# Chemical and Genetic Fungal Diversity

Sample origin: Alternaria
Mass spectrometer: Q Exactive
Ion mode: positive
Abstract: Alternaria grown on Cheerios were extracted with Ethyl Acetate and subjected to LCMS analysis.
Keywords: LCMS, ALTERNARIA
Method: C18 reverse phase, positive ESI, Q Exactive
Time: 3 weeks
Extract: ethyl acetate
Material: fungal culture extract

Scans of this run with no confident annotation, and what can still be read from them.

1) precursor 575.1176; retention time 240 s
513.1173, int 100.0 "C29H21O9+ (CH2O3 lost)"
487.1382, int 62.3 "C28H23O8+ (C2O4 lost)"
216.1228, int 59.5
557.1068, int 54.7 "C30H21O11+ (H2O lost)"
477.0961, int 54.4 "C29H17O7+ (CH6O5 lost)"
159.0650, int 50.0 "C7H11O4+"
495.1068, int 45.8 "C29H19O8+ (CH4O4 lost)"
467.1117, int 45.2 "C28H19O7+"
439.1169, int 43.2 "C27H19O6+"
539.0967, int 42.8 "C30H19O10+ (2 H2O lost)"
360.1646, int 38.2
449.1018, int 31.7 "C28H17O6+"
451.1191, int 29.7
123.1167, int 26.4
297.0750, int 24.7 "C17H13O5+"
514.1212, int 18.7
311.0546, int 18.4 "C17H11O6+"
469.1278, int 16.1 "C28H21O7+"
-> C30H23O12+; most likely C30H22O12 as [M+H]+. No structure assigned.

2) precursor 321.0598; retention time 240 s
231.0649, int 100.0 "C13H11O4+ (C2H2O4 lost)"
277.0703, int 37.8 "C14H13O6+ (CO2 lost)"
321.0600, int 37.5 "C15H13O8+ (precursor)"
303.0497, int 34.5 "C15H11O7+ (H2O lost)"
163.1115, int 13.6
243.0648, int 13.5 "C14H11O4+ (CH2O4 lost)"
303.1585, int 12.5
285.1480, int 11.6
181.1221, int 9.4
267.1375, int 8.7
203.0700, int 8.5 "C12H11O3+"
123.0439, int 8.2 "C7H7O2+"
257.0443, int 7.8 "C14H9O5+ (CH2O2 + H2O lost)"
204.0779, int 7.6
233.0805, int 7.2 "C13H13O4+ (C2O4 lost)"
232.0682, int 6.5
275.0539, int 6.4 "C14H11O6+ (CH2O2 lost)"
219.0649, int 6.3 "C12H11O4+"
-> Tentatively alternarian acid, COc1cc(O)c(C(=O)O)c(-c2c(C)cc(C(=O)O)oc2=O)c1 or a related isomer (C15H12O8, [M+H]+).
Ranked candidates for C15H12O8 [M+H]+: alternarian acid, COc1cc(O)c(C(=O)O)c(-c2c(C)cc(C(=O)O)oc2=O)c1, p=0.10; Alternatain B, COc1cc(O)c(C(=O)O)c(-c2cc(=O)oc(C(=O)O)c2C)c1, p=0.05; other, p=0.85

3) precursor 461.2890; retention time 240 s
425.2675, int 100.0 "C27H37O4+ (2 H2O lost)"
461.2896, int 69.4 "C27H41O6+ (precursor)"
407.2571, int 45.0 "C27H35O3+ (3 H2O lost)"
443.2777, int 44.3 "C27H39O5+ (H2O lost)"
337.2156, int 19.7
424.2557, int 18.8
426.2711, int 17.8
311.2001, int 16.2 "C21H27O2+"
389.2468, int 14.1 "C27H33O2+ (H8O4 lost)"
442.2659, int 12.8
85.0633, int 12.4
113.0580, int 11.5
443.1125, int 10.5
399.1219, int 9.8
329.2102, int 9.4 "C21H29O3+"
123.0786, int 9.1
408.2605, int 8.6
444.2816, int 7.7
-> Composition C27H41O6+; not identified further. This scan alone may not settle the call.

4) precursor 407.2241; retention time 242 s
207.0988, int 100.0 "C8H11N6O+"
177.0882, int 88.9 "C7H9N6+"
163.0725, int 42.6 "C6H7N6+"
283.1511, int 28.2
269.1356, int 27.5
366.0583, int 17.2
389.1938, int 17.1
239.1248, int 13.6
221.0782, int 11.9 "C8H9N6O2+"
322.0680, int 11.2
253.1406, int 10.6
320.0529, int 10.3
301.1615, int 6.4 "C11H21N6O4+"
362.1024, int 5.5
389.1541, int 5.1
208.1024, int 4.9
261.1233, int 4.7
272.0659, int 4.5
-> C15H31N6O7+; most likely C15H30N6O7 as [M+H]+. No structure assigned.
Ranked candidates for C15H30N6O7 [M+H]+: COCOCN(COC)c1nc(N(CO)COC)nc(N(COC)COC)n1, p=0.49; other, p=0.51

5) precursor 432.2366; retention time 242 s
294.0496, int 100.0
273.0755, int 99.4 "C15H13O5+"
245.1897, int 87.4 "C17H25O+"
243.1741, int 82.5 "C17H23O+"
414.2280, int 67.9 "C24H32NO5+ (H2O lost)"
188.0553, int 62.3 "C7H10NO5+"
227.1791, int 54.8 "C17H23+"
58.0654, int 42.4 "C3H8N+"
432.2430, int 42.1
152.0340, int 41.8 "C7H6NO3+"
189.1273, int 38.3 "C13H17O+"
102.0549, int 35.9 "C4H8NO2+"
170.0449, int 29.2 "C7H8NO4+"
81.0699, int 27.3 "C6H9+"
276.0866, int 24.0 "C14H14NO5+"
370.2015, int 23.2 "C22H28NO4+ (C2H6O2 lost)"
161.1324, int 22.9 "C12H17+"
144.0655, int 21.1 "C6H10NO3+"
-> Best ion formula, uncertain: C24H34NO6+.

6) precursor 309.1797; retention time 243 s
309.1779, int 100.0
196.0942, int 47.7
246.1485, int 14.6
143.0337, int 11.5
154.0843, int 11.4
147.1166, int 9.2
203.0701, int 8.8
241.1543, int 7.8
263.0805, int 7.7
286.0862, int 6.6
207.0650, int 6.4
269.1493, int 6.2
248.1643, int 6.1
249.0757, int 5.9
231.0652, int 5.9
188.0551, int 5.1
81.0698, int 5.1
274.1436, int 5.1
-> Neutral losses: H2O + NH3 to 274.1436. By mass alone: 147.1166 C11H15+, 143.0337 C6H7O4+, 81.0698 C6H9+. Formula: undetermined. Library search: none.

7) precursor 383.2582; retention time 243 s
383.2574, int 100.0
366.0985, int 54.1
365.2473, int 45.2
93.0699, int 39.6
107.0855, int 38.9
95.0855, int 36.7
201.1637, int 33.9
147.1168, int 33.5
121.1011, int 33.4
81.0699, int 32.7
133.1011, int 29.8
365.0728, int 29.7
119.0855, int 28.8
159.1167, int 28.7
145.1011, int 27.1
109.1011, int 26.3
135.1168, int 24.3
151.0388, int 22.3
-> Neutral losses: H2O to 365.2473. By mass alone: 159.1167 C12H15+, 147.1168 C11H15+, 145.1011 C11H13+, 135.1168 C10H15+, 133.1011 C10H13+, 121.1011 C9H13+, 119.0855 C9H11+, 109.1011 C8H13+, 107.0855 C8H11+, 95.0855 C7H11+, 93.0699 C7H9+, 81.0699 C6H9+. Formula: undetermined. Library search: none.

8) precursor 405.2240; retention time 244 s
405.2250, int 100.0 "C21H34NaO6+ (precursor)"
369.2034, int 14.7
247.1668, int 14.1 "C14H24NaO2+"
229.1562, int 12.0 "C14H22NaO+"
387.2149, int 9.4 "C21H32NaO5+ (H2O lost)"
163.0365, int 4.9 "C7H8NaO3+"
264.1653, int 2.9
370.2062, int 2.4
309.1790, int 2.2
388.2192, int 2.0
248.1704, int 1.8
325.0645, int 1.7
359.2187, int 1.7 "C20H32NaO4+ (CH2O2 lost)"
387.1753, int 1.6
163.0728, int 1.6 "C8H12NaO2+"
120.0575, int 1.5 "C8H8O+•"
102.0913, int 1.5
263.1621, int 1.4 "C14H24NaO3+"
-> C21H34NaO6+; most likely C21H34O6 as [M+Na]+. No structure assigned.

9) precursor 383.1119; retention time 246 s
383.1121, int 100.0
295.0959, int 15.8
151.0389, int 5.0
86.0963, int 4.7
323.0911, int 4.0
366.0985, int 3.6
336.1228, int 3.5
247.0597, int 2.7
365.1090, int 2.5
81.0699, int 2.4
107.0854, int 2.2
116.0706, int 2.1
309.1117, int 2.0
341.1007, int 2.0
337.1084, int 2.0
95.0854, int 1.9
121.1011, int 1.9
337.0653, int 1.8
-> Neutral losses: C2H2O to 341.1007, C2H4O2 to 323.0911, C2H2O3 to 309.1117. By mass alone: 121.1011 C9H13+, 116.0706 C5H10NO2+, 107.0854 C8H11+, 95.0854 C7H11+, 86.0963 C5H12N+, 81.0699 C6H9+. Candidate ion formulas, none certain: C13H23N2O9S+ (score 0.15, explains 72%). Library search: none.

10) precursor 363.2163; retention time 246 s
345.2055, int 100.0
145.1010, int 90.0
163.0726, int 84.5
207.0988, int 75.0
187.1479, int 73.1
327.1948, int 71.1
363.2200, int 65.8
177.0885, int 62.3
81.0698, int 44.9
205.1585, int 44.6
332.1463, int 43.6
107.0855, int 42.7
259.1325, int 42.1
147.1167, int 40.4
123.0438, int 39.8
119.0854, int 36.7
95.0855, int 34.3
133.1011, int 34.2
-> Neutral losses: H2O to 345.2055, 2 H2O to 327.1948. By mass alone: 147.1167 C11H15+, 145.1010 C11H13+, 133.1011 C10H13+, 123.0438 C7H7O2+, 119.0854 C9H11+, 107.0855 C8H11+, 95.0855 C7H11+, 81.0698 C6H9+. Formula: undetermined. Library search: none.

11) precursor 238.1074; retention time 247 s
198.1122, int 100.0
138.0548, int 33.7 "C7H8NO2+"
238.1071, int 24.1 "C12H16NO4+ (precursor)"
153.0908, int 8.7 "C9H13O2+ (C3H3NO2 lost)"
178.0860, int 5.7 "C10H12NO2+ (C2H4O2 lost)"
181.0857, int 5.3 "C10H13O3+ (C2H3NO lost)"
101.0596, int 4.6 "C5H9O2+"
197.0807, int 4.4 "C10H13O4+ (C2H3N lost)"
-> C12H16NO4+; most likely C12H16NO4 as [M]+. No structure assigned.
Ranked candidates for C12H16NO4 [M]+: COC(=O)c1ccc[n+](CCCCC(=O)O)c1 (in silico), p=0.12; other, p=0.88

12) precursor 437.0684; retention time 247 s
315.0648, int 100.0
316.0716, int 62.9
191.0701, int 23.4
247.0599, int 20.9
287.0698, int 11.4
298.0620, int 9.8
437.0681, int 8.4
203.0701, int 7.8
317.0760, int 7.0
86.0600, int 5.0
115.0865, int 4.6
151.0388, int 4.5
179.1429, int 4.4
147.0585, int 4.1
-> Candidate ion formulas, none certain: C15H21N2O9S2+ (score 0.09, explains 95%). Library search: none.

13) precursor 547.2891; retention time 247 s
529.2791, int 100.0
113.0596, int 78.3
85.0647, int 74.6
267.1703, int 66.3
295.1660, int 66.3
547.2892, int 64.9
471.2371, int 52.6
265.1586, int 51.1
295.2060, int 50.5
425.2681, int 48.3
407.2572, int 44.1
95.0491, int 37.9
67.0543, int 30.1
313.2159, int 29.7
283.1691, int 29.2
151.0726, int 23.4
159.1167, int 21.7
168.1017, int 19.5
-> Neutral losses: H2O to 529.2791. By mass alone: 159.1167 C12H15+, 113.0596 C6H9O2+, 95.0491 C6H7O+, 85.0647 C5H9O+, 67.0543 C5H7+. Formula: undetermined. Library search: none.

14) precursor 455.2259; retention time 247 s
455.2257, int 100.0 "C22H32N4NaO5+ (precursor)"
349.1840, int 41.2 "C15H26N4NaO4+"
331.1735, int 18.2 "C15H24N4NaO3+"
313.1631, int 13.5 "C15H22N4NaO2+"
273.0755, int 9.6 "C15H13O5+"
347.0432, int 7.9
321.1892, int 5.6 "C14H26N4NaO3+"
350.1870, int 4.7
255.0649, int 3.6 "C15H11O4+"
306.1418, int 2.9 "C13H21N3NaO4+"
332.1765, int 2.1
310.0594, int 1.7
-> C22H32N4NaO5+; most likely C22H32N4O5 as [M+Na]+. No structure assigned.
Ranked candidates for C22H32N4O5 [M+Na]+: CC(C)CC1NC(=O)C(C)N(C)C(=O)CNC(=O)C(C(O)c2ccccc2)N(C)C1=O, p=0.51; other, p=0.49

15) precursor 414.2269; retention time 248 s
58.0654, int 100.0 "C3H8N+"
160.0756, int 97.5 "C10H10NO+"
169.0607, int 66.0
141.0658, int 47.1
312.1703, int 42.2
414.2312, int 36.2 "C24H32NO5+ (precursor)"
188.0553, int 34.9 "C7H10NO5+"
238.1547, int 31.5
217.0973, int 31.3
245.1898, int 29.0 "C17H25O+"
227.1792, int 26.6 "C17H23+"
152.0340, int 22.8 "C7H6NO3+"
171.1490, int 21.1
368.2216, int 21.0 "C23H30NO3+ (CH2O2 lost)"
302.1496, int 20.4
102.0549, int 18.2 "C4H8NO2+"
132.0807, int 17.3 "C9H10N+"
171.1168, int 16.9 "C13H15+"
-> C24H32NO5+; most likely C24H31NO5 as [M+H]+. No structure assigned. This scan alone may not settle the call.

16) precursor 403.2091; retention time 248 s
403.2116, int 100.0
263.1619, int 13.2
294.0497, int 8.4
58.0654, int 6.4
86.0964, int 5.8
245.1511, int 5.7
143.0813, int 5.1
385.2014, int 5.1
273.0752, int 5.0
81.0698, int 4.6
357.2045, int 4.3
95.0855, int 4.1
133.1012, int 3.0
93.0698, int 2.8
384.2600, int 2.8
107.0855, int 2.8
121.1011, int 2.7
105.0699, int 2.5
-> Neutral losses: CH2O2 to 357.2045. By mass alone: 143.0813 C6H11N2O2+, 133.1012 C10H13+, 121.1011 C9H13+, 107.0855 C8H11+, 105.0699 C8H9+, 95.0855 C7H11+, 93.0698 C7H9+, 86.0964 C5H12N+, 81.0698 C6H9+, 58.0654 C3H8N+. Formula: undetermined. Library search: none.

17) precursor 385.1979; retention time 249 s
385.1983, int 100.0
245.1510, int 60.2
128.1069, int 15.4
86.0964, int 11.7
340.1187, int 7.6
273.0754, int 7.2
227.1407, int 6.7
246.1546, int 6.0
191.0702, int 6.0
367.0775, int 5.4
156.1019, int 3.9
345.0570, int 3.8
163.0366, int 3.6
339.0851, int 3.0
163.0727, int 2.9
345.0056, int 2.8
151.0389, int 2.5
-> By mass alone: 156.1019 C8H14NO2+, 128.1069 C7H14NO+, 86.0964 C5H12N+. Formula: undetermined. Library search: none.

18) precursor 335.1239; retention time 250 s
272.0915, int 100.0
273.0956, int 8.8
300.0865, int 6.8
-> Candidate ion formulas, none certain: C16H19N2O6+ (score 0.79, explains 44%). If right, neutral C16H18N2O6, [M+H]+. Under C16H19N2O6+: peaks explained: 300.0865 C16H14NO5+, 272.0915 C15H14NO4+. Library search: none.

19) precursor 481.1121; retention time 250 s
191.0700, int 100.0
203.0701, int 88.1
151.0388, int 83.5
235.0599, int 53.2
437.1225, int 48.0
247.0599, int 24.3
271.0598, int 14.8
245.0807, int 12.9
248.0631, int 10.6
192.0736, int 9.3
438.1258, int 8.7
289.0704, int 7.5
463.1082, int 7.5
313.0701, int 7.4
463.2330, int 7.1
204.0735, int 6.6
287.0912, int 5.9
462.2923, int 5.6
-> Neutral losses: CO2 to 437.1225. Candidate ion formulas, none certain: C25H21O10+ (score 0.74, explains 78%). Under C25H21O10+: peaks explained: 437.1225 C24H21O8+, 313.0701 C17H13O6+, 289.0704 C15H13O6+, 287.0912 C16H15O5+, 271.0598 C15H11O5+, 247.0599 C13H11O5+, 245.0807 C14H13O4+, 235.0599 C12H11O5+, 203.0701 C12H11O3+, 191.0700 C11H11O3+, 151.0388 C8H7O3+. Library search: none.

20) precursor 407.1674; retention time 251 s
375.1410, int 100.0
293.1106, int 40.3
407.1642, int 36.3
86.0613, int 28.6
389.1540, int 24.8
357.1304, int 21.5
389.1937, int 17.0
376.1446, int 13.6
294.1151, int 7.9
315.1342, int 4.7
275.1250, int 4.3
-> Best ion formula, uncertain: C19H28NaO8+. This scan alone may not settle the call.

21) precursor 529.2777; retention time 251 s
529.2770, int 100.0 "C28H42NaO8+ (precursor)"
403.2086, int 15.8 "C21H32NaO6+"
511.2685, int 3.0
273.0750, int 2.2 "C15H13O5+"
285.0751, int 1.8 "C16H13O5+"
404.2119, int 1.7
163.0725, int 1.7 "C8H12NaO2+"
151.0728, int 1.5 "C7H12NaO2+"
459.1986, int 1.5 "C23H32NaO8+ (C5H10 lost)"
185.1172, int 1.3 "C10H17O3+"
165.0885, int 1.2 "C8H14NaO2+"
471.2329, int 1.2
407.2564, int 1.2 "C25H36NaO3+"
195.0992, int 1.1 "C9H16NaO3+"
259.0943, int 1.0 "C13H16NaO4+"
151.0391, int 1.0 "C8H7O3+"
177.0881, int 1.0 "C9H14NaO2+"
497.2499, int 0.9 "C27H38NaO7+ (CH4O lost)"
-> Best ion formula, uncertain: C28H42NaO8+.

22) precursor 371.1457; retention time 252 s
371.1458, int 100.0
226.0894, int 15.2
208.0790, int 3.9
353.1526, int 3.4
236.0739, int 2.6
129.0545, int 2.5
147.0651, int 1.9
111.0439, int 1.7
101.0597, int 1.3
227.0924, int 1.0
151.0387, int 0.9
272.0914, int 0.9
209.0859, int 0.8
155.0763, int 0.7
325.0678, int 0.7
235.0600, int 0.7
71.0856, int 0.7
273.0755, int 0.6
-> Composition C19H24NaO6+; not identified further. This scan alone may not settle the call.

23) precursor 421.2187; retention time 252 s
421.2177, int 100.0 "C21H34NaO7+ (precursor)"
403.2101, int 80.1 "C21H32NaO6+ (H2O lost)"
404.2126, int 11.5
184.0756, int 4.5
165.0885, int 3.6 "C8H14NaO2+"
-> C21H34NaO7+; most likely C21H34O7 as [M+Na]+. No structure assigned. This scan alone may not settle the call.

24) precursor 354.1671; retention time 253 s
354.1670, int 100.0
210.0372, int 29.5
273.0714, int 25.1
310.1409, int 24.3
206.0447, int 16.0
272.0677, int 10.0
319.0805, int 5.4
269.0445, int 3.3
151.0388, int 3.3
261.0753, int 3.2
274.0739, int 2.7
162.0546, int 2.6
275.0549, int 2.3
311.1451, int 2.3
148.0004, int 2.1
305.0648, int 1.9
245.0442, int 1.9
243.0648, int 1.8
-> Composition C19H25NNaO4+; not identified further. This scan alone may not settle the call.

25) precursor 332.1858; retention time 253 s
273.0757, int 100.0
332.1854, int 90.9 "C19H26NO4+ (precursor)"
163.1480, int 63.9 "C12H19+"
188.0553, int 61.8
304.1904, int 54.8 "C18H26NO3+ (CO lost)"
152.0340, int 37.1 "C7H6NO3+"
255.0651, int 33.9
170.0447, int 21.9 "C7H8NO4+"
81.0699, int 20.0 "C6H9+"
102.0549, int 17.9 "C4H8NO2+"
274.0793, int 16.4
84.0443, int 13.4 "C4H6NO+"
161.1323, int 13.3 "C12H17+"
147.1168, int 13.3 "C11H15+"
107.0855, int 13.2 "C8H11+"
314.1750, int 13.1 "C19H24NO3+ (H2O lost)"
144.0654, int 12.3 "C6H10NO3+"
269.0805, int 10.6
-> Composition C19H26NO4+; not identified further.
